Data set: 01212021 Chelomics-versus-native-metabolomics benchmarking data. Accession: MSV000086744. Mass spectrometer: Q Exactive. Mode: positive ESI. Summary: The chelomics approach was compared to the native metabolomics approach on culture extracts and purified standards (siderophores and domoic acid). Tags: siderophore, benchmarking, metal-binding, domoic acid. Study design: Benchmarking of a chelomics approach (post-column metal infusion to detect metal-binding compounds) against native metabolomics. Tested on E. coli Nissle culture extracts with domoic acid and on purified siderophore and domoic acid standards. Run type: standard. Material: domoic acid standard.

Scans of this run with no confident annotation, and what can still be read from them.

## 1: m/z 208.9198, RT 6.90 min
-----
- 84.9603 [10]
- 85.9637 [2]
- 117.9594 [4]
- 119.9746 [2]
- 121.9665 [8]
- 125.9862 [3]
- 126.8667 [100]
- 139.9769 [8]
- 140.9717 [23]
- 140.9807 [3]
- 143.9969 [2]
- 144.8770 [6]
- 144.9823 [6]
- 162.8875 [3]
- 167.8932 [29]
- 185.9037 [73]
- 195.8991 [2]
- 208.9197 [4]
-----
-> Likely inorganic or metal-containing ion.

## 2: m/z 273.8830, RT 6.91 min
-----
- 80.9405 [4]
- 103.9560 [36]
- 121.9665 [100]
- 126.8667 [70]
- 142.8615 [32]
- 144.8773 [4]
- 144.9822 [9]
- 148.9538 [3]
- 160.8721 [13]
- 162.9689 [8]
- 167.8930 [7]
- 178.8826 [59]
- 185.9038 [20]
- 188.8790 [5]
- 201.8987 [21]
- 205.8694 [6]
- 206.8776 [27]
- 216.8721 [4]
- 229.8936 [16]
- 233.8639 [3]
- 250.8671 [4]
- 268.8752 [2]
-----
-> Likely inorganic or metal-containing ion.

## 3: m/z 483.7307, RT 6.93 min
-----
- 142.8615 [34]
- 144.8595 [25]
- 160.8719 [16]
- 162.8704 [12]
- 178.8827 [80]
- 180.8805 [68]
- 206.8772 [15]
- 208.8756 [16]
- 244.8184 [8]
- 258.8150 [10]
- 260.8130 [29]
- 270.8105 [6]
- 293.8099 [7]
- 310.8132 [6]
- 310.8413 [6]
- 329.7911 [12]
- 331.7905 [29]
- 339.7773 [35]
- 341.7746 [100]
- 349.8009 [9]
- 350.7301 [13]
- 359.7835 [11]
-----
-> Likely inorganic or metal-containing ion.

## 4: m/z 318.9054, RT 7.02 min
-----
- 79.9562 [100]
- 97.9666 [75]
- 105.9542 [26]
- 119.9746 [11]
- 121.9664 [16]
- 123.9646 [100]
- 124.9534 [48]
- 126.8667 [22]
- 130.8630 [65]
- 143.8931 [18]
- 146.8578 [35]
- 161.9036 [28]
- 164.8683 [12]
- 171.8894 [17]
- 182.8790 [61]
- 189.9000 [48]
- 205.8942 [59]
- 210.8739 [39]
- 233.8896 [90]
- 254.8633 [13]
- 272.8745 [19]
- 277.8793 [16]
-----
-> Likely inorganic or metal-containing ion.

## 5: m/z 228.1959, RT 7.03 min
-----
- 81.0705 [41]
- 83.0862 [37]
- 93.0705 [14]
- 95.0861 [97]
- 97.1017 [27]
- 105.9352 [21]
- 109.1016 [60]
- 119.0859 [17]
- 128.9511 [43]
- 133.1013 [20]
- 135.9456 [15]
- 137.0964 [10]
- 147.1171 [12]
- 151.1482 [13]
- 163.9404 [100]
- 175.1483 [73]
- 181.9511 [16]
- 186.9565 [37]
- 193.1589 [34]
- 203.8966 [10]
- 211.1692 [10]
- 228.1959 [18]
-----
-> Ion formula C13H26NO2+; adduct and structure open.
Annotated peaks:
81.0705 C6H9+
83.0862 C6H11+
93.0705 C7H9+
95.0861 C7H11+
97.1017 C7H13+
109.1016 C8H13+
119.0859 C9H11+
133.1013 C10H13+ loss of C3H13NO2
147.1171 C11H15+ loss of C2H11NO2
151.1482 C11H19+ loss of C2H7NO2
175.1483 C13H19+ loss of 2 H2O + NH3
193.1589 C13H21O+ loss of H2O + NH3
211.1692 C13H23O2+ loss of NH3
228.1959 C13H26NO2+ (precursor)

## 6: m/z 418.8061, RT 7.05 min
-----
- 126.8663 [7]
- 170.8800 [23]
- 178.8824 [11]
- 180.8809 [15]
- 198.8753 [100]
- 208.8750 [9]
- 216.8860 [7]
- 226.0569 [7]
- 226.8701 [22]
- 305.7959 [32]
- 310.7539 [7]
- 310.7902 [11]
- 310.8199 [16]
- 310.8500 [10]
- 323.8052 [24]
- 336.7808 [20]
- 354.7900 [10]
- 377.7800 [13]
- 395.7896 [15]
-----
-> Likely inorganic or metal-containing ion.

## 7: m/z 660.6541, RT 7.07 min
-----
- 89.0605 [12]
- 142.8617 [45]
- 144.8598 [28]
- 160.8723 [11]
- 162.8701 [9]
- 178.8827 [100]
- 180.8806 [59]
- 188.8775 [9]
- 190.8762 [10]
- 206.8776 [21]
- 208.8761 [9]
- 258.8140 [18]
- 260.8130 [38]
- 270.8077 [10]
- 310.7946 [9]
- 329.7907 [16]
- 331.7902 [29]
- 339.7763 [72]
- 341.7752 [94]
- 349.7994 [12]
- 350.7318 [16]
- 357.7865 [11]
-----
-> Likely inorganic or metal-containing ion.

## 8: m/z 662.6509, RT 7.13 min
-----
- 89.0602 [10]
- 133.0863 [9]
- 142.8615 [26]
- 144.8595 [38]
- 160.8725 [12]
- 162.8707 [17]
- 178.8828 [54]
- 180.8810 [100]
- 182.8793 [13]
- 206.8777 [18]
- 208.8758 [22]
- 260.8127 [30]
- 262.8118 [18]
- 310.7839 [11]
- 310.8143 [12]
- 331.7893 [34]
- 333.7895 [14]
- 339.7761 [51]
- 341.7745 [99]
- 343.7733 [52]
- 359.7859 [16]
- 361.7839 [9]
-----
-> Likely inorganic or metal-containing ion.

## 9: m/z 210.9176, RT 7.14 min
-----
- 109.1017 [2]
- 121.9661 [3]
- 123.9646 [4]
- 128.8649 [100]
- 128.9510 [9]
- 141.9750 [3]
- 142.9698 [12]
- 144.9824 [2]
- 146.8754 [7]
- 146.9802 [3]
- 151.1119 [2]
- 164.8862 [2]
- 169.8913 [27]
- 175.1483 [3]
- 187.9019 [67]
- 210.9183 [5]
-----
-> Likely inorganic or metal-containing ion.

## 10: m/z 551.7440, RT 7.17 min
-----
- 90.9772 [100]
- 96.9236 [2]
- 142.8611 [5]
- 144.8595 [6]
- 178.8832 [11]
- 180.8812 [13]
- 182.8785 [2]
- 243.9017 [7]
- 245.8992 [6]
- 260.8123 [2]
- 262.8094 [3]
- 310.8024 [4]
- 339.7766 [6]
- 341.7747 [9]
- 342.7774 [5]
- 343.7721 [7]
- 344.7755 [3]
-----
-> Likely inorganic or metal-containing ion.

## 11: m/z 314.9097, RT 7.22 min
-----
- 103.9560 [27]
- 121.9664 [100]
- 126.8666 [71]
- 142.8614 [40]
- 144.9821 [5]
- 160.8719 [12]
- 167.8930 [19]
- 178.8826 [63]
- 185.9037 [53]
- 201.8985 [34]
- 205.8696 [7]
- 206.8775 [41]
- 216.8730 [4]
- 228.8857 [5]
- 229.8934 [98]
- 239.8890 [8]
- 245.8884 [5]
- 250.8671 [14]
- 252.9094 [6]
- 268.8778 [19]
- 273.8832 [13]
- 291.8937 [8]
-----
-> Likely inorganic or metal-containing ion.

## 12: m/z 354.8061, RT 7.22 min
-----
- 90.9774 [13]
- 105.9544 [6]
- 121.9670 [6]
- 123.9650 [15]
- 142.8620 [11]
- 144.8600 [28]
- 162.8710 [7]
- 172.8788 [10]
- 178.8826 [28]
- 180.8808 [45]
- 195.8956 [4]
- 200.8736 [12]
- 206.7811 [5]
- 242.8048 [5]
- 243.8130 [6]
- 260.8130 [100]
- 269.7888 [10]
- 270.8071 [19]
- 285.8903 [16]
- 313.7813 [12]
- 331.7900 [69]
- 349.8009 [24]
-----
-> Likely inorganic or metal-containing ion.

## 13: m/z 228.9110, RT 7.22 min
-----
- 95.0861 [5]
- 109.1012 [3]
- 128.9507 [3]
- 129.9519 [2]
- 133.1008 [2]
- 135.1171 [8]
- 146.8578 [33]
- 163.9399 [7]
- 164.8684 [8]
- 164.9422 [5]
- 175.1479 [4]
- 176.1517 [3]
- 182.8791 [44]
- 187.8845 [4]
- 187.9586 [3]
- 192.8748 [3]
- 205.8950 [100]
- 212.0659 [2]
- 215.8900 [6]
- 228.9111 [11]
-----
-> Likely inorganic or metal-containing ion.

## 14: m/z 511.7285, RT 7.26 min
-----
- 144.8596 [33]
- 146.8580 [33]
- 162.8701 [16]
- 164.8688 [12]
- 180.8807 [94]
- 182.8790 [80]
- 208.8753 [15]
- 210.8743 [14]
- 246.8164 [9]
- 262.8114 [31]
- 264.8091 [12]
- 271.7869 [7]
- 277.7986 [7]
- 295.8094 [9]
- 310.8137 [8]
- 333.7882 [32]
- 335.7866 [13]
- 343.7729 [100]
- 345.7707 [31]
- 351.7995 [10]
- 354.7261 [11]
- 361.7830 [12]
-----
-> Likely inorganic or metal-containing ion.

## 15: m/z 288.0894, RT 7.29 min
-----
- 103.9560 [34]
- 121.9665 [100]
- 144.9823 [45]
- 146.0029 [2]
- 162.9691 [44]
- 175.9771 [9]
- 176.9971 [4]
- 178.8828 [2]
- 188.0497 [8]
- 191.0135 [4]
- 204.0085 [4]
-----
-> Formula candidates: C12H18NO5S+, score 0.44. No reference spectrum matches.

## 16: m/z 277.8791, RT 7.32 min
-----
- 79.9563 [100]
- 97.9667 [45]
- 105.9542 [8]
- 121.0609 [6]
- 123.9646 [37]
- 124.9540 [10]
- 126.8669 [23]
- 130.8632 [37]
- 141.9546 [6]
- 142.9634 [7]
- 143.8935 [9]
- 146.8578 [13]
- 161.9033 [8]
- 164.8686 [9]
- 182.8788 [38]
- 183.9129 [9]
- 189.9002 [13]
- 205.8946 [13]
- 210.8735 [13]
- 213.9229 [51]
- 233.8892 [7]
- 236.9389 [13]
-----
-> Likely inorganic or metal-containing ion.

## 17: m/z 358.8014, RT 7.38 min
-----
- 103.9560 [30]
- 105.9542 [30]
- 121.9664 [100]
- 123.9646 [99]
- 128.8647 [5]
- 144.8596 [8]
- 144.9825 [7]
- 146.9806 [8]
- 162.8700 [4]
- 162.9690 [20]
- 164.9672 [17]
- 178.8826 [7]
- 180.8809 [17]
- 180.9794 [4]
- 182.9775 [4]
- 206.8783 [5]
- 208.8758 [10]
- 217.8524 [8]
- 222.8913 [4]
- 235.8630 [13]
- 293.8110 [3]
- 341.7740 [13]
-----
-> Likely inorganic or metal-containing ion.

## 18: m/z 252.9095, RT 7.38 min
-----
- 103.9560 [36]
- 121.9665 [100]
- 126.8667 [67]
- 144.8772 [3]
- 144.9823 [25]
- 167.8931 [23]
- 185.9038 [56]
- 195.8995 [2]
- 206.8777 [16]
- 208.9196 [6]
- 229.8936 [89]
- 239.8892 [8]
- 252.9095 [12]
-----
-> Likely inorganic or metal-containing ion.

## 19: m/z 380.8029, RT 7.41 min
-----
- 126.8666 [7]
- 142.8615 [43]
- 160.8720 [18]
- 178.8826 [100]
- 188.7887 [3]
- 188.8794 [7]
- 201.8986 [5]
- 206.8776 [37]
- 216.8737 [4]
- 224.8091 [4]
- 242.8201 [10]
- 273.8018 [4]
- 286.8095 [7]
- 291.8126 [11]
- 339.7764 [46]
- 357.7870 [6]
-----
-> Likely inorganic or metal-containing ion.

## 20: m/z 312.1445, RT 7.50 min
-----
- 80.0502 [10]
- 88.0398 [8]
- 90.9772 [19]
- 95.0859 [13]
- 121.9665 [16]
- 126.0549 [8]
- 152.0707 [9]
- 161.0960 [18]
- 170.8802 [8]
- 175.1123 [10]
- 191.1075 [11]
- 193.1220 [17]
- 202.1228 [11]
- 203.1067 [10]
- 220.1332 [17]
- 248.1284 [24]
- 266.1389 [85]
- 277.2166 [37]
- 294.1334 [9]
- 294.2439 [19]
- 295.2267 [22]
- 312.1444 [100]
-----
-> Tentatively Domoic acid, CC(=CC=CC(C)C(=O)O)C1CNC(C(=O)O)C1CC(=O)O (C15H21NO6, [M+H]+). Likely class: Carboxylic acids and derivatives.
Annotated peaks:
80.0502 C5H6N+
88.0398 C3H6NO2+
95.0859 C7H11+
126.0549 C6H8NO2+
152.0707 C8H10NO2+
161.0960 C11H13O+
175.1123 C12H15O+
191.1075 C12H15O2+
193.1220 C12H17O2+
202.1228 C13H16NO+
203.1067 C13H15O2+
220.1332 C13H18NO2+ loss of C2H4O4
248.1284 C14H18NO3+ loss of CH2O2 + H2O
266.1389 C14H20NO4+ loss of CH2O2
294.1334 C15H20NO5+ loss of H2O
312.1444 C15H22NO6+ (precursor)
Possible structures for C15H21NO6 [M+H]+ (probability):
Domoic acid, CC(=CC=CC(C)C(=O)O)C1CNC(C(=O)O)C1CC(=O)O: 0.64
none of these: 0.36

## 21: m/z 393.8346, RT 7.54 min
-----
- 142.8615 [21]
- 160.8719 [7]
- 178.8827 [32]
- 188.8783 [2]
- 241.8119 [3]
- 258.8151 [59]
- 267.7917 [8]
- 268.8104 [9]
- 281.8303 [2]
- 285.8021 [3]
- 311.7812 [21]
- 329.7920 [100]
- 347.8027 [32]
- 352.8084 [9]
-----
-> Likely inorganic or metal-containing ion.

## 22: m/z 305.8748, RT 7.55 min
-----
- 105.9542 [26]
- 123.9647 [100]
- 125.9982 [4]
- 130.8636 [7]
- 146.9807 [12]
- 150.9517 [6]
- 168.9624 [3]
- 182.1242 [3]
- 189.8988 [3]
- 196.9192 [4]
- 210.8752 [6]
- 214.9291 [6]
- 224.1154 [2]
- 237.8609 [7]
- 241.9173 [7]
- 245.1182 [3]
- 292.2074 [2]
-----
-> Likely inorganic or metal-containing ion.
